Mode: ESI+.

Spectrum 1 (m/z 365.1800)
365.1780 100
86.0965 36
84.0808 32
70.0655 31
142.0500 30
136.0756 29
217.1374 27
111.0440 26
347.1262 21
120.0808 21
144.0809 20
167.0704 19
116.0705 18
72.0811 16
Ion C15H26N4NaO5+, likely [M+Na]+ of C15H26N4O5; structure open. This ion alone may not settle the call. Retention time: 1.4 min.

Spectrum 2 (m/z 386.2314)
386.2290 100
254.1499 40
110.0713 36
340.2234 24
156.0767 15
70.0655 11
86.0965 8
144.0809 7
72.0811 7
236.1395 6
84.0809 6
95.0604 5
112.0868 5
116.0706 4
Fragments: 340.2234 C17H30N3O4+, 254.1499 C12H20N3O3+, 156.0767 C6H10N3O2+, 110.0713 C5H8N3+, 86.0965 C5H12N+, 70.0655 C4H8N+. Tentative composition C18H32N3O6+. Retention time: 1.6 min.

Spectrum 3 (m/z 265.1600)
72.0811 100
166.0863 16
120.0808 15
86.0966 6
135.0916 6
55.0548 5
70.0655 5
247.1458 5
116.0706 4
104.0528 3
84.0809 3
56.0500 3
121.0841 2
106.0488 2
Assigned ions: 135.0916 C8H11N2+, 120.0808 C8H10N+, 86.0966 C5H12N+, 72.0811 C4H10N+, 70.0655 C4H8N+, 55.0548 C4H7+. Tentative composition C11H25N2O3S+. Retention time: 1.7 min.

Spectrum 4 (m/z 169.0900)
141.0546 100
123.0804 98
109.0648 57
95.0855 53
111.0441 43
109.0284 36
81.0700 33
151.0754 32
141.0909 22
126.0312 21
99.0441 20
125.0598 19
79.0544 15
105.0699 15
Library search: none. Formula: undetermined. Low-mass fragments fit 95.0855 C7H11+. Retention time: 1.7 min.

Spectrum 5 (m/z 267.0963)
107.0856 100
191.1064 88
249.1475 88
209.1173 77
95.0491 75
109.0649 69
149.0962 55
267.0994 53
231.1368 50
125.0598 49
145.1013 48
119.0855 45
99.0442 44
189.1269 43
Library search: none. Formula: undetermined. Low-mass fragments fit 107.0856 C8H11+. Retention time: 1.8 min.

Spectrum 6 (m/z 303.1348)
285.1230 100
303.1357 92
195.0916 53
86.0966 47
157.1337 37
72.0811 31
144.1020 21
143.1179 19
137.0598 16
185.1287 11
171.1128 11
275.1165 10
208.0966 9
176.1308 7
Fragments: 285.1230 C16H17N2O3+, 195.0916 C13H11N2+, 144.1020 C7H14NO2+, 137.0598 C8H9O2+, 86.0966 C5H12N+, 72.0811 C4H10N+. [M+H]+ of C16H18N2O4; best candidate, uncertain: Aspergillspin B, OCC(O)C(O)CC(O)c1nccc2c1[nH]c1ccccc12. Retention time: 1.9 min.
Chance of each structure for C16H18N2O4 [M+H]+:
Aspergillspin B, OCC(O)C(O)CC(O)c1nccc2c1[nH]c1ccccc12, p=0.59
other, p=0.41

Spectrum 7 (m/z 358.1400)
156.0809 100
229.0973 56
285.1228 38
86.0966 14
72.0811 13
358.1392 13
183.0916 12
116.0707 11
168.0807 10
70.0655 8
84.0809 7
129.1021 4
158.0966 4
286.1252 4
Peaks explained: 285.1228 C16H17N2O3+, 229.0973 C13H13N2O2+, 183.0916 C12H11N2+, 156.0809 C11H10N+, 86.0966 C5H12N+, 72.0811 C4H10N+. Tentative composition C18H20N3O5+. Retention time: 1.9 min.

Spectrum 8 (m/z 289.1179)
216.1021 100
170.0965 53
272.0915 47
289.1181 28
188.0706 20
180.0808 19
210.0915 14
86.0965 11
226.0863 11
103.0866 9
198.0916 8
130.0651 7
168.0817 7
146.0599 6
Assigned ions: 272.0915 C15H14NO4+, 216.1021 C13H14NO2+, 170.0965 C12H12N+. [M+H]+ of C15H16N2O4; best candidate, uncertain: O=C(O)CCC1NC(C(=O)O)Cc2c1[nH]c1ccccc21. Retention time: 2.0 min.
Chance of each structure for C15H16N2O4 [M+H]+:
O=C(O)CCC1NC(C(=O)O)Cc2c1[nH]c1ccccc21, p=0.57
O=C(O)CCC1(C(=O)O)NCCc2c1[nH]c1ccccc21, p=0.04
other, p=0.39

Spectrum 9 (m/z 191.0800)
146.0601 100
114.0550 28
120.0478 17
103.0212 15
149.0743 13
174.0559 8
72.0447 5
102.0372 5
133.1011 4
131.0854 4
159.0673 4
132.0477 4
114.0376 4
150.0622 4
Tentative composition C10H11N2O2+. The call may need more than this one scan. Retention time: 2.0 min.
Chance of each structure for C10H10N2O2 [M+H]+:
2-(2-hydroxy-3H-indol-3-yl)acetamide, NC(=O)CC1C(O)=Nc2ccccc21, p=0.13
2-hydroxy-3,4-dihydroquinoline-4-carboxamide, NC(=O)C1CC(O)=Nc2ccccc21, p=0.04
other, p=0.83

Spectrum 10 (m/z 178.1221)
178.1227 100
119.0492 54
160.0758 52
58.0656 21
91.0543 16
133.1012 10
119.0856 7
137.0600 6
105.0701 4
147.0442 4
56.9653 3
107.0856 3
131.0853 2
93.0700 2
Ion C11H16NO+, likely [M]+ of C11H16NO; structure open. Retention time: 2.0 min.
Chance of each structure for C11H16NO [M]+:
(2-formylphenyl)methyl-trimethylazanium, C[N+](C)(C)Cc1ccccc1C=O, p=0.19
(3-formylphenyl)methyl-trimethylazanium, C[N+](C)(C)Cc1cccc(C=O)c1, p=0.05
trimethyl(phenacyl)azanium, C[N+](C)(C)CC(=O)c1ccccc1, p=0.03
other, p=0.73

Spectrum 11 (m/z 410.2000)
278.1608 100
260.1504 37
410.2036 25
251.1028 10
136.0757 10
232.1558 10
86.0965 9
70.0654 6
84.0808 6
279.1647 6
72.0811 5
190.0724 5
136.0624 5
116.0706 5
Assigned ions: 251.1028 C12H15N2O4+, 136.0757 C8H10NO+, 86.0965 C5H12N+, 70.0654 C4H8N+. Tentative composition C18H28N5O6+. Retention time: 2.1 min.

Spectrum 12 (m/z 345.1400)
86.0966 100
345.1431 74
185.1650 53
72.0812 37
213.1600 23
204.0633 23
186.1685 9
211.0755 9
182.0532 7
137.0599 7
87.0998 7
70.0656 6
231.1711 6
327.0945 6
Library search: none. Formula: undetermined. Low-mass fragments fit 86.0966 C5H12N+, 72.0812 C4H10N+, 70.0656 C4H8N+. Possible markers: 86.0966 (leucine or isoleucine immonium). Retention time: 2.4 min.

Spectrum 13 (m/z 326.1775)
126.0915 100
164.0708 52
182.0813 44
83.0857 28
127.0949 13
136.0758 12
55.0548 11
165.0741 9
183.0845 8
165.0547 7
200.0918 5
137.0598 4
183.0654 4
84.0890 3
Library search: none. Candidate ion formulas, none certain: C17H28NO3S+, score 0.54. If right, neutral C17H27NO3S, [M+H]+. If C17H28NO3S+: fragments: 164.0708 C9H10NO2+, 126.0915 C7H12NO+. Retention time: 2.4 min.

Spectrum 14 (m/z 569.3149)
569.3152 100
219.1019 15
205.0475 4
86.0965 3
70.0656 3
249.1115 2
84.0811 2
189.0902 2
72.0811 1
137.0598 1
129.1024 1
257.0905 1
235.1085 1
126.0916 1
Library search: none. Formula: undetermined. Low-mass fragments fit 86.0965 C5H12N+, 84.0811 C5H10N+, 72.0811 C4H10N+, 70.0656 C4H8N+. Possible markers: 86.0965 (leucine or isoleucine immonium), 70.0656 (proline immonium). Retention time: 2.4 min.

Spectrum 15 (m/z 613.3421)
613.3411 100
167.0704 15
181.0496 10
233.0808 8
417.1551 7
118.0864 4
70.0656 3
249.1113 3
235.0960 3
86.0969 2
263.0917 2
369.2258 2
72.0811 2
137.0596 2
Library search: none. Formula: undetermined. Low-mass fragments fit 118.0864 C5H12NO2+, 86.0969 C5H12N+, 72.0811 C4H10N+, 70.0656 C4H8N+. Possible markers: 86.0969 (leucine or isoleucine immonium), 70.0656 (proline immonium). Retention time: 2.5 min.

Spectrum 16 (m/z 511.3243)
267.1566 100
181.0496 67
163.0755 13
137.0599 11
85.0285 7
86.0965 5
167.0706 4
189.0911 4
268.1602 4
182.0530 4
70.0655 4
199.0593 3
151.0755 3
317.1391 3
Composition C26H48NaO8+; not identified further. A better scan would help confirm this. Retention time: 2.6 min.

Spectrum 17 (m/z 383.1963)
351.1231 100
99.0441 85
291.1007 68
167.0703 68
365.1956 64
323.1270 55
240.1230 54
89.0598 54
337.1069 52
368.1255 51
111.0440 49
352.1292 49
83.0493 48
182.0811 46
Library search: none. Formula: undetermined. Low-mass fragments fit 89.0598 C4H9O2+. Possible markers: 89.0598 (polyethylene glycol unit). Retention time: 2.7 min.

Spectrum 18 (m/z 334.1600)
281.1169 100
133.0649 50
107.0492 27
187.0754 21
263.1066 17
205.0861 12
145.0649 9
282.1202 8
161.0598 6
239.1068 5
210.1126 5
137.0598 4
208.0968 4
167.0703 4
Reads as metal adduct ion. Retention time: 2.8 min.

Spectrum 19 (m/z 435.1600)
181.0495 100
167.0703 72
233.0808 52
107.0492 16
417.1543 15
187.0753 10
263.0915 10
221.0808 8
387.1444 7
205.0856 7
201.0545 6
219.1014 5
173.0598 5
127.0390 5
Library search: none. Candidate ion formulas, none certain: C17H27N2O11+, score 0.37; C20H28NaO9+, score 0.09. Retention time: 2.9 min.

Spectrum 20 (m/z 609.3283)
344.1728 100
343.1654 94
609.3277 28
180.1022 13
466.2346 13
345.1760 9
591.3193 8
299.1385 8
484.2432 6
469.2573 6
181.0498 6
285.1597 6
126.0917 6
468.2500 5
Main product ions: 466.2346 C26H32N3O5+, 343.1654 C19H23N2O4+, 180.1022 C10H14NO2+. Tentative composition C33H45N4O7+. Retention time: 2.9 min.

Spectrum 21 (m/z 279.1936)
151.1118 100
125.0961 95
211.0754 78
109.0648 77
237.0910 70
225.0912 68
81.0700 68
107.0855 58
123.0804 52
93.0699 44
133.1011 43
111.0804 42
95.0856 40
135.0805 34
Peaks explained: 151.1118 C10H15O+, 125.0961 C8H13O+, 109.0648 C7H9O+, 81.0700 C6H9+. Ion C17H27O3+, likely [M+H]+ of C17H26O3; structure open. Retention time: 3.1 min.

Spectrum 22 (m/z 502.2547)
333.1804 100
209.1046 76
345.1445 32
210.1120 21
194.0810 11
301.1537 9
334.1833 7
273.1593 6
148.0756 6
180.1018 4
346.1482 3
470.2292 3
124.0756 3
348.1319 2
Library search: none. Candidate ion formulas, none certain: C26H36N3O7+, score 0.17. Retention time: 3.2 min.

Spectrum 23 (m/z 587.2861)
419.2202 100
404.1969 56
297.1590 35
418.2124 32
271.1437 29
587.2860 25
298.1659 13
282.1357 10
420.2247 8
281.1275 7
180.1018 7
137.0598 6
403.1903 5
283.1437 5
Fragment formulas: 404.1969 C24H26N3O3+, 297.1590 C18H21N2O2+. Ion C33H39N4O6+, likely [M+H]+ of C33H38N4O6; structure open. Retention time: 3.2 min.
Chance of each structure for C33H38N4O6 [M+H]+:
C=CC1=C(C)C(Cc2[nH]c(C=c3[nH]c(=CC4=NC(=O)C(C)C4=CC)c(C)c3CCC(=O)O)c(CCC(=O)O)c2C)NC1=O, p=0.20
other, p=0.80

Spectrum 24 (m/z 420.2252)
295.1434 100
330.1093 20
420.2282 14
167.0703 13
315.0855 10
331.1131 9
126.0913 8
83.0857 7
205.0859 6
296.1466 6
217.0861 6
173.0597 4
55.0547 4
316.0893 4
Tentative composition C25H30N3O3+. A better scan would help confirm this. Retention time: 3.3 min.

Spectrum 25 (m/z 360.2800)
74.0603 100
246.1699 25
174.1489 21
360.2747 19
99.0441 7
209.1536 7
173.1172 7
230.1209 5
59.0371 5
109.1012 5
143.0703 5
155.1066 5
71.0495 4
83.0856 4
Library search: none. Formula: undetermined. Low-mass fragments fit 109.1012 C8H13+, 74.0603 C3H8NO+. Retention time: 3.3 min.

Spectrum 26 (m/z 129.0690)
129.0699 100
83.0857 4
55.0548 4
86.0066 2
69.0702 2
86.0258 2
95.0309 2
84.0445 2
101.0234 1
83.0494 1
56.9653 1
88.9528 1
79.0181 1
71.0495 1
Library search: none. Formula: undetermined. Low-mass fragments fit 55.0548 C4H7+. Retention time: 3.3 min.

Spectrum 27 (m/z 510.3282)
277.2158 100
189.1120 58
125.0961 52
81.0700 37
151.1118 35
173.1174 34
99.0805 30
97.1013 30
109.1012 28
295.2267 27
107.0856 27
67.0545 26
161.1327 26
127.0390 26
Fragments: 277.2158 C18H29O2+, 189.1120 C9H17O4+. Ion C24H48NO10+, likely [M+NH4]+ of C24H44O10; structure open. Retention time: 3.5 min.

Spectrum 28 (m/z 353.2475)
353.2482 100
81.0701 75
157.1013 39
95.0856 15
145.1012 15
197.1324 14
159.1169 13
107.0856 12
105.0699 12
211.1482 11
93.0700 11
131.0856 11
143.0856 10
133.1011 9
Fragment formulas: 157.1013 C12H13+, 81.0701 C6H9+. Tentative composition C24H33O2+. Retention time: 3.5 min.

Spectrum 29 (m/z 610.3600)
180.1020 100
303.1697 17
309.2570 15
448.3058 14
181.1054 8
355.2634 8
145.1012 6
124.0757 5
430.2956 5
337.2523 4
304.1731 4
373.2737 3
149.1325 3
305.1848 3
Tentative composition C33H48N5O6+. Retention time: 3.6 min.
Chance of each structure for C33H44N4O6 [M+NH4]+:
Urobilinogen, CCC1=C(C)C(Cc2[nH]c(Cc3[nH]c(CC4NC(=O)C(C)=C4CC)c(C)c3CCC(=O)O)c(CCC(=O)O)c2C)NC1=O, p=0.30
C=CC1=C(C)C(Cc2[nH]c(Cc3[nH]c(CC4NC(=O)C(C)C4CC)c(C)c3CCC(=O)O)c(CCC(=O)O)c2C)NC1=O, p=0.07
CCC1=C(C)C(CC2=C(C)C(CCC(=O)O)C(=Cc3[nH]c(CC4=C(CC)C(C)C(=O)N4)c(C)c3CCC(=O)O)N2)NC1=O, p=0.04
other, p=0.59

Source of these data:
Species: Homo sapiens
Mass spectrometer: Q Exactive
Study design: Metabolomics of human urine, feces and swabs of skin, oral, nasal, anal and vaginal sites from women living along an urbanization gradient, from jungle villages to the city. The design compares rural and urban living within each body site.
Extract: ethanol-water (9:1)
Method: C18 positive ESI, Q Exactive
Clinical group: healthy
Material: feces
Dataset: Amerindians UrbanizationGradient
